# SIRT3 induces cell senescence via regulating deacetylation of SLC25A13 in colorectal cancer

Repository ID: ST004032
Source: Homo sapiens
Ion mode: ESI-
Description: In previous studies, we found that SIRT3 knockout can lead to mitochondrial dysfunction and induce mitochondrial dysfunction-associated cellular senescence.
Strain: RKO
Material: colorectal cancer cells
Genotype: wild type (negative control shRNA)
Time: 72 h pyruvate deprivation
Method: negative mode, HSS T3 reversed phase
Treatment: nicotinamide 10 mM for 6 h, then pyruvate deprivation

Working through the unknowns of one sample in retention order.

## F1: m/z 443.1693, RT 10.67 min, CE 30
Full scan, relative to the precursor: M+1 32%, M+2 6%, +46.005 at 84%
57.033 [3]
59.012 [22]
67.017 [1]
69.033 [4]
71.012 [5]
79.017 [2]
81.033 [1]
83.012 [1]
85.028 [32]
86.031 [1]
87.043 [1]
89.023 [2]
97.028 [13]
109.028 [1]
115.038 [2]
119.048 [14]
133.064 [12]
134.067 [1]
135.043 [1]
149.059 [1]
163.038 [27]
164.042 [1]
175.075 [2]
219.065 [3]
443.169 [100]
Ion formula C24H27O8-; adduct and structure open. Another ion of the same compound would help confirm this.

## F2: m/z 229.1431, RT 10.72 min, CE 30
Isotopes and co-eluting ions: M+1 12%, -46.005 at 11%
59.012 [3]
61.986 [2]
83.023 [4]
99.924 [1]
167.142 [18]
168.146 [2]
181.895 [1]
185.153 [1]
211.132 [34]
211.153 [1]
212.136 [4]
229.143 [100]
Ion formula probably C12H21O4-. The call may need more than this one scan.
Peak formulas, by exact mass: 229.143: precursor | 211.132: C12H19O3- | 167.142: C11H19O-

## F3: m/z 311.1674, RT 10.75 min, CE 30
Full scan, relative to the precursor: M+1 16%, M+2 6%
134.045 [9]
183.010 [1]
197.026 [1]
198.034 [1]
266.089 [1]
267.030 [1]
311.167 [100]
Ion formula C17H27O3S-; adduct and structure open.

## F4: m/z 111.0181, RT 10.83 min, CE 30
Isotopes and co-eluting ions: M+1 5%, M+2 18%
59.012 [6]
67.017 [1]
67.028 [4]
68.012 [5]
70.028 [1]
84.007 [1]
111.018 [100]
Neutral losses: HCN to 84.007, HNCO to 68.012, CO2 to 67.028.

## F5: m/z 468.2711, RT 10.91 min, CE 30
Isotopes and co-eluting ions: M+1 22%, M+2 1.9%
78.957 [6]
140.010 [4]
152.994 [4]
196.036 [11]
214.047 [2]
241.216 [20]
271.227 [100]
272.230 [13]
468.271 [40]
[M-H]- of C21H44NO8P; a weak lead is CCCCCCCCCCCCCCCC(=O)OCC(COP(=O)(O)OCCN)OO or something close to it. Likely class: Glycerophospholipids.
Peak formulas, by exact mass: 468.271: precursor | 271.227: C16H31O3- | 241.216: C15H29O2- | 196.036: C5H11NO5P- | 152.994: C3H6O5P-

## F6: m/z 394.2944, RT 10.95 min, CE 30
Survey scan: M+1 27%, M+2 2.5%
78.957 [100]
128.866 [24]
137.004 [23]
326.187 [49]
Ion formula probably C23H40NO4-. Some main peaks are unassigned, so the spectrum may be mixed.

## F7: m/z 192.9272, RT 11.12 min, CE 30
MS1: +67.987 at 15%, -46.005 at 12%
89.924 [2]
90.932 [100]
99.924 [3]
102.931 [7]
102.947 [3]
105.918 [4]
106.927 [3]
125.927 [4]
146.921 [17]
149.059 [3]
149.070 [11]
Reads as inorganic or metal-containing ion.

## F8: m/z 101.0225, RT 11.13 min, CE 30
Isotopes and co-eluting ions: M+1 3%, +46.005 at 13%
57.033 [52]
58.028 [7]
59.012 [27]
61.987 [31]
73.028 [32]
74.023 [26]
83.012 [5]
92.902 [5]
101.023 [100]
Neutral losses: CO to 73.028, C2H2O to 59.012, CO2 to 57.033.

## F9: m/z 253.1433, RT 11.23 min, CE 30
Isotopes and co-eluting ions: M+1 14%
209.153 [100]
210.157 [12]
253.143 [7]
Likely C=C1C(=O)OC(CCCCCCCC)C1C(=O)O (C14H22O4, [M-H]-).
Peak formulas, by exact mass: 253.143: precursor | 209.153: C13H21O2-
Structure candidates for C14H22O4 [M-H]-, most likely first: C=C1C(=O)OC(CCCCCCCC)C1C(=O)O 0.81 | other 0.19

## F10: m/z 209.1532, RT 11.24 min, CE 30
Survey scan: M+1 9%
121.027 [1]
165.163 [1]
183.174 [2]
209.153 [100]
Ion formula probably C13H21O2-. Possibly formed in the source.

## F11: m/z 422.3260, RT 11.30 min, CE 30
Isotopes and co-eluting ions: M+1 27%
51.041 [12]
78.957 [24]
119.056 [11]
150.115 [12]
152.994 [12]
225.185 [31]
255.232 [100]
Ion formula probably C25H44NO4-.
Peak formulas, by exact mass: 255.232: C16H31O2- | 225.185: C14H25O2-

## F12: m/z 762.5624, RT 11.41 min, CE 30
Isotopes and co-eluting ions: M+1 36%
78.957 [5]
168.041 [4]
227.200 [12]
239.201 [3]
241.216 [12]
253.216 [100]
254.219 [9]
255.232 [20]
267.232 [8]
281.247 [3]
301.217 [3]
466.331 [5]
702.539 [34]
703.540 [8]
Tentatively the lipid PC O-32:1 (C40H80NO7P, [M+HCOO]-).
Peak formulas, by exact mass: 702.539: C39H77NO7P- | 267.232: C17H31O2- | 255.232: C16H31O2- | 253.216: C16H29O2- | 241.216: C15H29O2- | 227.200: C14H27O2-

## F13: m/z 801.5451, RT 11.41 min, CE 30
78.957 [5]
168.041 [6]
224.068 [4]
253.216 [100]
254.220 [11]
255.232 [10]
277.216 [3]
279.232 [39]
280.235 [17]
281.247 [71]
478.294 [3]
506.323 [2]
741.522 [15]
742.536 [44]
Lipid PC 34:3 (C42H78NO8P, [M+HCOO]-); chains and positions are not fixed. The selected precursor is its M+1 isotope peak.

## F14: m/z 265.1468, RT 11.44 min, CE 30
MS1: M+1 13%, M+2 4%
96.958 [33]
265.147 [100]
[M-H]- of C12H26O4S; probably Dodecyl sulfate, CCCCCCCCCCCCOS(=O)(=O)O or a near isomer.

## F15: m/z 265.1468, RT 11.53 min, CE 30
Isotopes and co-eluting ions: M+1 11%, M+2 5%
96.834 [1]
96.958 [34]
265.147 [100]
Ion formula C12H25O4S-; adduct and structure open. This scan alone may not settle the call.

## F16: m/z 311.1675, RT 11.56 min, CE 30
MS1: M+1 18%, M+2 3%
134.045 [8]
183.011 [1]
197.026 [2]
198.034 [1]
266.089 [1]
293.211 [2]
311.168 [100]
Ion formula C17H27O3S-; adduct and structure open.

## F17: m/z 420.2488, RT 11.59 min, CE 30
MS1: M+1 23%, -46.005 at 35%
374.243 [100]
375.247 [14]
Ion formula C22H34N3O5-; adduct and structure open. Likely class: Benzene and substituted derivatives.
Peak formulas, by exact mass: 374.243: C21H32N3O3-

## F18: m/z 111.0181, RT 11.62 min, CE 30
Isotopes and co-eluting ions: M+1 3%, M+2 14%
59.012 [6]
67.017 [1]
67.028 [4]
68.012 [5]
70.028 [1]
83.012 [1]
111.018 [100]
Neutral losses: HNCO to 68.012, CO2 to 67.028.

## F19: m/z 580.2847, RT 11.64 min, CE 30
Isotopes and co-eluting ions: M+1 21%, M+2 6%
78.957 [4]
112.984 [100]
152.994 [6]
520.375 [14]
Ion formula probably C24H48NNaO11P-. Another ion of the same compound would help confirm this. Some main peaks are unassigned, so the spectrum may be mixed.
